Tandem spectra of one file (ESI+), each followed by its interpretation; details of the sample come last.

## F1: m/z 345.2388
Very strong [> 60 %]: 186.1492 [C10H20NO2+]. Medium [5–25 %]: 345.2380 [precursor],187.1508,168.1385 [C10H18NO+],112.0754 [C6H10NO+],101.0601 [C5H9O2+],100.0762 [C5H10NO+],86.0965 [C5H12N+].
Identity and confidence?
C17H33N2O5+; most likely C17H32N2O5 as [M+H]+. No structure assigned. Class: Carboxylic acids and derivatives. RT = 2.8 min

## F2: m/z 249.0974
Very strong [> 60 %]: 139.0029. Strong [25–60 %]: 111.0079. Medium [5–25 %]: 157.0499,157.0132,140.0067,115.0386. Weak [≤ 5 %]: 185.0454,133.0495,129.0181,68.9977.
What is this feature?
C10H17O7+; most likely C10H16O7 as [M+H]+. No structure assigned. Much of the strong signal is not assigned to this ion. RT = 2.9 min

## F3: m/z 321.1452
Very strong [> 60 %]: 181.0977 [C9H13N2O2+]. Strong [25–60 %]: 164.0712 [C9H10NO2+],163.0867 [C9H11N2O+],136.0760 [C8H10NO+],122.0600 [C7H8NO+]. Medium [5–25 %]: 223.1419,182.0803,150.0559 [C8H8NO2+],135.0910 [C8H11N2+],126.0921 [C7H12NO+].
Identity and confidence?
Best ion formula, uncertain: C16H21N2O5+. The call may need more than this one scan. RT = 2.9 min

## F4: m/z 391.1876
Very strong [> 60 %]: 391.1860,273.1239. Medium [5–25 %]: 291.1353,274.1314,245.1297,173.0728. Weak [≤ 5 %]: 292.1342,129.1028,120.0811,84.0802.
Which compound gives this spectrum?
Neutral losses: C6H10O4 to 245.1297. Small ions: 129.1028 C6H13N2O+, 84.0802 C5H10N+. RT = 2.9 min

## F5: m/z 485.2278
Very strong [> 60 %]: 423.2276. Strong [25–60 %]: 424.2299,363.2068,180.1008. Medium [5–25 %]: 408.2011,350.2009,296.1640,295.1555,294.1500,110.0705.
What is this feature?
Unassigned. RT = 3.0 min

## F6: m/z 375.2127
Very strong [> 60 %]: 140.1072 [C8H14NO+]. Strong [25–60 %]: 200.1278 [C10H18NO3+]. Medium [5–25 %]: 277.1237,246.1370 [C14H18N2O2+•],239.1754 [C13H23N2O2+],197.1302,183.1171 [C14H15+],141.1120,120.0809 [C8H10N+],86.0969 [C5H12N+].
What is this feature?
Best ion formula, uncertain: C17H31N2O7+. The call may need more than this one scan. RT = 3.0 min

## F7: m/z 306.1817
Very strong [> 60 %]: 289.1554 [C16H21N2O3+ loss of NH3],149.0718 [C8H9N2O+]. Strong [25–60 %]: 306.1811 [precursor],261.1588,260.1184,246.1363 [C14H18N2O2+•],167.0827 [C8H11N2O2+],138.0906 [C8H12NO+]. Medium [5–25 %]: 271.1453 [C16H19N2O2+ loss of H2O + NH3],233.1308.
Identity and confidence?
Best ion formula, uncertain: C16H24N3O3+. RT = 3.1 min

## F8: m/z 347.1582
Very strong [> 60 %]: 347.1573 [precursor],204.0635 [C9H11NNaO3+]. Strong [25–60 %]: 345.1422. Medium [5–25 %]: 345.1856,207.0508 [C8H10NNaO4+•],166.0862 [C9H12NO2+],148.0786,120.0810 [C8H10N+],86.0968 [C5H12N+],84.0807 [C5H10N+].
What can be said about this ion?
Best ion formula, uncertain: C16H24N2NaO5+. Another ion of the same compound would help confirm this. RT = 3.1 min

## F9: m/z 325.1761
Very strong [> 60 %]: 136.0757 [C8H10NO+],126.0914 [C7H12NO+]. Strong [25–60 %]: 182.0818 [C9H12NO3+],165.0548 [C9H9O3+],164.0715 [C9H10NO2+],137.0598 [C8H9O2+],83.0856 [C6H11+]. Medium [5–25 %]: 183.0665,127.0949,120.0811 [C8H10N+].
Annotation?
Best ion formula, uncertain: C16H25N2O5+. RT = 3.2 min

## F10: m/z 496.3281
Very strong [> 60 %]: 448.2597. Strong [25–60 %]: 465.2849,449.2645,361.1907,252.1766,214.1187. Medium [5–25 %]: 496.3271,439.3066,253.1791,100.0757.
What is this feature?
Best ion formula, uncertain: C28H42N5O3+. RT = 3.2 min

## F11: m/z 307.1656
Very strong [> 60 %]: 164.0710 [C9H10NO2+]. Strong [25–60 %]: 180.1026 [C10H14NO2+],138.0902,136.0774. Medium [5–25 %]: 181.1072,132.0819 [C9H10N+],126.0911 [C7H12NO+],121.0876,120.0827,93.0702 [C7H9+].
Best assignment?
Composition C16H23N2O4+; not identified further. This scan alone may not settle the call. RT = 3.3 min

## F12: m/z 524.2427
Very strong [> 60 %]: 506.2309 [C25H36N3O6S+ loss of H2O],272.0589 [C11H14NO5S+],125.1075 [C7H13N2+]. Strong [25–60 %]: 524.2429 [precursor],390.1850 [C20H28N3O3S+],234.1717,156.0111 [C6H6NO2S+]. Medium [5–25 %]: 507.2356,146.0962 [C10H12N+],120.0811 [C8H10N+].
What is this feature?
Best ion formula, uncertain: C25H38N3O7S+. RT = 3.3 min

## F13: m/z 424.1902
Very strong [> 60 %]: 172.0063 [C6H6NO3S+]. Strong [25–60 %]: 156.0116 [C6H6NO2S+],125.1069 [C7H13N2+],124.0396 [C6H6NO2+],120.0820,108.0450 [C6H6NO+]. Medium [5–25 %]: 236.1652 [C14H22NO2+],146.0973 [C10H12N+],98.0605 [C5H8NO+],84.0814 [C5H10N+].
What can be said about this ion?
Best ion formula, uncertain: C20H30N3O5S+. Class: Benzene and substituted derivatives. RT = 3.4 min

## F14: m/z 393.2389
Very strong [> 60 %]: 393.2383 [precursor],281.1864 [C15H25N2O3+],263.1748 [C15H23N2O2+],113.0599 [C6H9O2+],69.0340 [C4H5O+]. Strong [25–60 %]: 237.1979,202.1594 [C14H20N+],146.0974 [C10H12N+],129.0699 [C10H9+],120.0812 [C8H10N+].
Annotation?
[M+H]+ of C21H32N2O5; best candidate, uncertain: CC(C)CNCC(O)C(Cc1ccccc1)NC(=O)OC1COC2OCCC12. Class: Benzene and substituted derivatives. RT = 3.4 min.
Structure candidates for C21H32N2O5 [M+H]+, most likely first: CC(C)CNCC(O)C(Cc1ccccc1)NC(=O)OC1COC2OCCC12 (0.56); something else (0.44)

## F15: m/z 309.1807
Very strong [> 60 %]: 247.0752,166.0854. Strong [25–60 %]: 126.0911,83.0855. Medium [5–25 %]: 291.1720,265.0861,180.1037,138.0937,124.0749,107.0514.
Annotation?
Composition C16H25N2O4+; not identified further. This scan alone may not settle the call. RT = 3.4 min

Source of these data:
Sample origin: Homo sapiens
Mass spectrometer: maXis
Preparation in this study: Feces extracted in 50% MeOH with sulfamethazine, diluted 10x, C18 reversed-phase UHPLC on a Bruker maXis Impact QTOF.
Extract: 50% methanol
Material: feces
Clinical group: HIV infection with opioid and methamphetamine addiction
Method: C18 RP-UHPLC, Bruker maXis Impact
Treatment: no buffer
Project: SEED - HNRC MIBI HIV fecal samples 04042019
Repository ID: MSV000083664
